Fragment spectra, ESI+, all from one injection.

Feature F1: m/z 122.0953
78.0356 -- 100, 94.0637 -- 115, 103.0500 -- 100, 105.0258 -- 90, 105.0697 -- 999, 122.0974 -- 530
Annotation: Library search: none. Formula: undetermined. Mass differences fit C2H4 to 94.0637. Low-mass fragments fit 105.0697 C8H9+. RT = 5.6 min

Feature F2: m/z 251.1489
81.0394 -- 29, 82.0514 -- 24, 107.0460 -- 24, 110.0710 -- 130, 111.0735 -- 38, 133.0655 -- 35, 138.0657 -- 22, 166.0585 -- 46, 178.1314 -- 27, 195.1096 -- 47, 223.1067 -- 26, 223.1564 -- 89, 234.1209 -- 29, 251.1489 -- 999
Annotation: Ion formula probably C12H19N4O2+. This scan alone may not settle the call. RT = 4.7 min

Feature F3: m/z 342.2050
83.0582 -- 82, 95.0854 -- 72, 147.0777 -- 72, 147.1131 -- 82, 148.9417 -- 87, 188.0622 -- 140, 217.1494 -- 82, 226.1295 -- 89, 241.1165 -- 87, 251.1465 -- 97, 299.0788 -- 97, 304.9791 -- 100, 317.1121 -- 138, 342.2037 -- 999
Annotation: The ion is C19H29NNaO3+. Another ion of the same compound would help confirm this. RT = 4.5 min

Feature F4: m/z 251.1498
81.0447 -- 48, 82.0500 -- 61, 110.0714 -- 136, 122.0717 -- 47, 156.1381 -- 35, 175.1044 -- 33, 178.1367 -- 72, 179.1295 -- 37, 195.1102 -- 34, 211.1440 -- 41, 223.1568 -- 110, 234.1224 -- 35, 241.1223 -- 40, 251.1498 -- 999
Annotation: C12H19N4O2+; most likely C12H18N4O2 as [M+H]+. No structure assigned. RT = 5.2 min

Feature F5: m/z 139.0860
80.0489 -- 25 C5H6N+ (C2H5NO lost), 95.0480 -- 29 C6H7O+ (CH4N2 lost), 97.9892 -- 29, 108.0454 -- 42, 108.0634 -- 39, 109.0747 -- 139 C6H9N2+ (CH2O lost), 112.0926 -- 24, 120.0669 -- 42 C7H8N2+•, 121.0747 -- 215 C7H9N2+ (H2O lost), 122.0591 -- 42 C7H8NO+ (NH3 lost), 122.0789 -- 33, 124.0605 -- 50, 139.0853 -- 999 C7H11N2O+ (precursor)
Annotation: C7H11N2O+; most likely C7H10N2O as [M+H]+. No structure assigned. RT = 4.5 min.
Chance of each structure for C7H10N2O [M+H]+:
- 2-(3-methylpyrazin-2-yl)ethanol, Cc1nccnc1CCO (0.22)
- 2-(6-methylpyrazin-2-yl)ethanol, Cc1cncc(CCO)n1 (0.21)
- 2-(5-methylpyrazin-2-yl)ethanol, Cc1cnc(CCO)cn1 (0.05)
- 3-(2-methyl-1H-imidazol-5-yl)prop-2-en-1-ol, Cc1ncc(C=CCO)[nH]1 (0.03)
- none of these (0.49)

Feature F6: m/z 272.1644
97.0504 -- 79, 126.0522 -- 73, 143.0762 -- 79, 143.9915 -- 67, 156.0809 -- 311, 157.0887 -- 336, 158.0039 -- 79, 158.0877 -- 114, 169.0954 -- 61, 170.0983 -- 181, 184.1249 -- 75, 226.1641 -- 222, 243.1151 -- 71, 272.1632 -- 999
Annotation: C17H22NO2+; most likely C17H21NO2 as [M+H]+. No structure assigned. RT = 4.4 min

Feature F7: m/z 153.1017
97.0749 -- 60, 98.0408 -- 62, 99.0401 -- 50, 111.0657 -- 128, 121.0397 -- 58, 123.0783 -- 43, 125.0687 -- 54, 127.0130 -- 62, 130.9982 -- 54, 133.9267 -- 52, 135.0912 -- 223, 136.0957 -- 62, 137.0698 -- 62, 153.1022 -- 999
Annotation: Ion formula probably C8H13N2O+. This scan alone may not settle the call. RT = 5.3 min

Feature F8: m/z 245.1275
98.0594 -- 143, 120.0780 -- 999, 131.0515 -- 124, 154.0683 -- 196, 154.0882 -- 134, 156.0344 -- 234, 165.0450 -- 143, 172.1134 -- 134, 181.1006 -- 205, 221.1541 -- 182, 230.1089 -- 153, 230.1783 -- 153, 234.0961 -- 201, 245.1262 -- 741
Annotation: Ion formula probably C14H17N2O2+. Some main peaks are unassigned, so the spectrum may be mixed. RT = 4.6 min

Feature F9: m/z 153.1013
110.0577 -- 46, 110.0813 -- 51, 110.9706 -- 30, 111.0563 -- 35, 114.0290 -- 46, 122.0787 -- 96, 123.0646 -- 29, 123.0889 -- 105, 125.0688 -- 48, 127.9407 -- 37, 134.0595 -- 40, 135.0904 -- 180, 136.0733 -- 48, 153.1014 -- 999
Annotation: The ion is C8H13N2O+. This scan alone may not settle the call. RT = 4.8 min

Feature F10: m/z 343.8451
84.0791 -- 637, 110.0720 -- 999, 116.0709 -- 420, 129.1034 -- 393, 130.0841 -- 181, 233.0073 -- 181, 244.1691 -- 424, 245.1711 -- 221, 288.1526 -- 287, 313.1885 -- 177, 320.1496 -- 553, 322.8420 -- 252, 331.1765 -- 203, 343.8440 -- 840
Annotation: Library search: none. Formula: undetermined. Low-mass fragments fit 116.0709 C5H10NO2+. RT = 5.2 min

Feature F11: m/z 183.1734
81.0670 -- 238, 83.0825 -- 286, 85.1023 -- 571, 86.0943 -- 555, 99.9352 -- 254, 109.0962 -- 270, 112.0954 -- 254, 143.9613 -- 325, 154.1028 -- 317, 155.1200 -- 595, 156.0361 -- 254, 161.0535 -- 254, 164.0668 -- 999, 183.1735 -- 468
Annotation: Ion formula probably C12H23O+. This scan alone may not settle the call. RT = 5.1 min

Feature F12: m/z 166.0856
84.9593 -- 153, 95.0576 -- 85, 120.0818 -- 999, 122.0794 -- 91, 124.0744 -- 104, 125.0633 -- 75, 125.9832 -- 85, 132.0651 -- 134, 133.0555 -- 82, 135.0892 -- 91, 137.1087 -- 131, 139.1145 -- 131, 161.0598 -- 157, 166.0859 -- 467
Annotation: C9H12NO2+; most likely C9H11NO2 as [M+H]+. No structure assigned. RT = 5.2 min

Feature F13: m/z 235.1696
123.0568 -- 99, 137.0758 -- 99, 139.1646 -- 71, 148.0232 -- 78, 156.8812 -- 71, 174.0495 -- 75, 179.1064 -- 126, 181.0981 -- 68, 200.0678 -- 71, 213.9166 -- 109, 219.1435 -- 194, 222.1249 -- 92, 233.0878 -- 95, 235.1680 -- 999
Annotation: Ion formula probably C15H23O2+. This scan alone may not settle the call. RT = 4.6 min

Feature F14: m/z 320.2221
84.9583 -- 59, 104.0562 -- 61, 107.9687 -- 63, 120.0807 -- 999 C8H10N+, 121.0799 -- 71, 130.0517 -- 59, 137.1328 -- 109 C10H17+ (C9H13NO3 lost), 155.1357 -- 73, 166.0852 -- 837 C9H12NO2+ (C10H18O lost), 211.1477 -- 69 C16H19+ (C3H11NO3 lost), 250.8802 -- 69, 289.1065 -- 105, 299.0884 -- 81, 318.2981 -- 63
Annotation: Tentatively Phe-C10:0, CCCCCCCCCC(=O)NC(Cc1ccccc1)C(=O)O or a related isomer (C19H29NO3, [M+H]+). This scan alone may not settle the call. RT = 4.5 min.
Chance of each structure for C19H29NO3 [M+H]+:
- Phe-C10:0, CCCCCCCCCC(=O)NC(Cc1ccccc1)C(=O)O (0.38)
- 2-(3,7-dimethyloctanoylamino)-3-phenylpropanoic acid, CC(C)CCCC(C)CC(=O)NC(Cc1ccccc1)C(=O)O (0.07)
- none of these (0.55)

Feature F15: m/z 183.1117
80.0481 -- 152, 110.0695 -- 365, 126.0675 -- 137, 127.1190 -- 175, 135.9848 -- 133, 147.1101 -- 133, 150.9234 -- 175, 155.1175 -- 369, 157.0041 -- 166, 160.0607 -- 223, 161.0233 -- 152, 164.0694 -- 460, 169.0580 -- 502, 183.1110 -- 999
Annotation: Ion formula probably C9H15N2O2+. This scan alone may not settle the call. RT = 4.5 min

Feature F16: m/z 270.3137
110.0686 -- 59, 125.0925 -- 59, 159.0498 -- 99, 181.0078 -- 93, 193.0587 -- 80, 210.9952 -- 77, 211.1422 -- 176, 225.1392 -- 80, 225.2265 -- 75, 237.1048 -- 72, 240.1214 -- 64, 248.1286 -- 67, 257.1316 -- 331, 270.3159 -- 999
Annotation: Ion formula probably C18H40N+. This scan alone may not settle the call. RT = 5.1 min

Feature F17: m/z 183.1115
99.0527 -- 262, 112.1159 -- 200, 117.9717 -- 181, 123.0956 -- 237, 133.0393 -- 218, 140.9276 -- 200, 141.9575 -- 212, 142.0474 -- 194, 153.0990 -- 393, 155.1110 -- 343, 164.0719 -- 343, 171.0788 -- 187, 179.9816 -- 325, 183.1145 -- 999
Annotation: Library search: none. Formula: undetermined. RT = 5.0 min

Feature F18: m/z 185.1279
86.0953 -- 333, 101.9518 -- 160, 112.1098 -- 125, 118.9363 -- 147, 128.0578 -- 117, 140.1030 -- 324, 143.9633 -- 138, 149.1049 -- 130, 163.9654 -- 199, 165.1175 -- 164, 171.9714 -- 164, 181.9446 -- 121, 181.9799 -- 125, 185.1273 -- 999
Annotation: Ion formula probably C9H17N2O2+. Some main peaks are unassigned, so the spectrum may be mixed. RT = 5.5 min

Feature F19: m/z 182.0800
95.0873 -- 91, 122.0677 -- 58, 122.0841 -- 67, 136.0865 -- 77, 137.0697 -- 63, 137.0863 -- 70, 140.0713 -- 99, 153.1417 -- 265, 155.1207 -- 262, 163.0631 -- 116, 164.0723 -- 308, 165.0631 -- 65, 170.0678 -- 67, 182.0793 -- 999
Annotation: Ion formula probably C9H12NO3+. This scan alone may not settle the call. RT = 5.5 min

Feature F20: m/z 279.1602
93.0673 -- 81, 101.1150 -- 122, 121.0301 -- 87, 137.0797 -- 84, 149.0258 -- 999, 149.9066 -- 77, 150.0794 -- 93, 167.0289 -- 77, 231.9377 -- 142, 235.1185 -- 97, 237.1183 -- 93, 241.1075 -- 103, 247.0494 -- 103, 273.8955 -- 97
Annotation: C16H23O4+; most likely C16H22O4 as [M+H]+. No structure assigned. Some main peaks are unassigned, so the spectrum may be mixed. RT = 5.0 min

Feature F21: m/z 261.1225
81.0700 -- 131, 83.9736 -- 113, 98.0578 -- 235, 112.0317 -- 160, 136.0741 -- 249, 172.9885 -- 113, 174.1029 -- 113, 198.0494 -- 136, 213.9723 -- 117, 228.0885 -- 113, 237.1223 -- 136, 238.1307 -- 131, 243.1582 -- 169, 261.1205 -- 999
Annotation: Ion formula probably C14H17N2O3+. This scan alone may not settle the call. RT = 4.8 min

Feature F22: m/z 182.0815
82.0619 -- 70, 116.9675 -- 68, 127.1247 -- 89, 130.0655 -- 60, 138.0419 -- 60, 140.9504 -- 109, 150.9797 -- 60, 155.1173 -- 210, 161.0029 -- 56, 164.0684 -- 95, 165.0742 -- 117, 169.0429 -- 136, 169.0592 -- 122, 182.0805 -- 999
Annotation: Ion formula probably C9H12NO3+. RT = 4.9 min

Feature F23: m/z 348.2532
85.1010 -- 43 C6H13+, 110.0658 -- 31, 120.0804 -- 473 C8H10N+, 121.0848 -- 57, 131.0494 -- 37, 134.0161 -- 32, 166.0850 -- 999 C9H12NO2+ (C12H22O lost), 167.0904 -- 115, 183.1807 -- 48, 219.1077 -- 36, 288.1183 -- 34, 293.1725 -- 33, 316.8780 -- 33, 331.1308 -- 33
Annotation: The ion is C21H34NO3+. This scan alone may not settle the call. RT = 5.2 min

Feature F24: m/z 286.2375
85.0995 -- 34, 86.0955 -- 719 C5H12N+, 87.0983 -- 29, 95.0841 -- 78, 132.0779 -- 32, 132.1011 -- 999 C6H14NO2+ (C10H18O lost), 133.1035 -- 66, 155.1437 -- 131, 240.2306 -- 29, 286.2381 -- 25 C16H32NO3+ (precursor)
Annotation: Tentatively 2-(decanoylamino)hexanoic acid, CCCCCCCCCC(=O)NC(CCCC)C(=O)O or a related isomer (C16H31NO3, [M+H]+). Likely class: Carboxylic acids and derivatives. RT = 4.4 min.
Chance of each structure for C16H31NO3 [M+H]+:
- Leu-C10:0, CCCCCCCCCC(=O)NC(CC(C)C)C(=O)O (0.30)
- 2-(decanoylamino)hexanoic acid, CCCCCCCCCC(=O)NC(CCCC)C(=O)O (0.04)
- 2-(decanoylamino)-3-methylpentanoic acid, CCCCCCCCCC(=O)NC(C(=O)O)C(C)CC (in silico) (0.03)
- none of these (0.63)

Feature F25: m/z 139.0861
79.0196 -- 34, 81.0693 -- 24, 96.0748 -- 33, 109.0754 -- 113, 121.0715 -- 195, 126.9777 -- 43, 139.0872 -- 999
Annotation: The ion is C7H11N2O+. This scan alone may not settle the call. RT = 5.5 min

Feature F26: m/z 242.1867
84.0799 -- 108 C5H10N+ (C7H14N2O2 lost), 85.0371 -- 92, 86.0997 -- 61, 98.0662 -- 63, 113.1055 -- 55, 120.0818 -- 87, 141.1003 -- 112, 152.1478 -- 55, 171.1086 -- 48, 181.0939 -- 46, 197.1674 -- 90, 225.1600 -- 651 C12H21N2O2+ (NH3 lost), 226.1626 -- 70, 242.1857 -- 999 C12H24N3O2+ (precursor)
Annotation: C12H24N3O2+; most likely C12H23N3O2 as [M+H]+. No structure assigned. RT = 5.3 min

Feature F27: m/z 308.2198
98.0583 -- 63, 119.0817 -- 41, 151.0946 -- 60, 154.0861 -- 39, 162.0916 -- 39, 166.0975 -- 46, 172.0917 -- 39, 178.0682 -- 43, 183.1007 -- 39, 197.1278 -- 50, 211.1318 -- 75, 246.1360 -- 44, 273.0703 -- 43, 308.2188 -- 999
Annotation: The ion is C16H31NNaO3+. Another ion of the same compound would help confirm this. RT = 4.4 min

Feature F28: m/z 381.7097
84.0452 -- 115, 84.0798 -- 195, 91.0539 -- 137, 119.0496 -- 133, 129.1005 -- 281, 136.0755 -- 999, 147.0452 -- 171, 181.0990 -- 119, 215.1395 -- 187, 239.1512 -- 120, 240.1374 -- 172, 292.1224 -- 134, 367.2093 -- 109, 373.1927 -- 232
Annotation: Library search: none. Formula: undetermined. Low-mass fragments fit 91.0539 C7H7+, 84.0798 C5H10N+, 84.0452 C4H6NO+. RT = 4.7 min

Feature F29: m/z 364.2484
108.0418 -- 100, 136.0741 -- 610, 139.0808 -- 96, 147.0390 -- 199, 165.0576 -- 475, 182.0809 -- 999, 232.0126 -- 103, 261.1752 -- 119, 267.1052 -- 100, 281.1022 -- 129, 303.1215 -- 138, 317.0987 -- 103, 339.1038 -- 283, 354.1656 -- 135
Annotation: [M+H]+ of C21H33NO4; probably N-Dodecanoyl-Tyrosine, CCCCCCCCCCCC(=O)NC(Cc1ccc(O)cc1)C(=O)O or a near isomer. RT = 4.4 min

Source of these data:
Species named by the depositors: Escherichia coli
Instrument: maXis 4G
Material: culture supernatant
Medium: tryptic soy broth
Extract: solid-phase extraction, methanol eluate
Dataset: AMG Bloom Attack
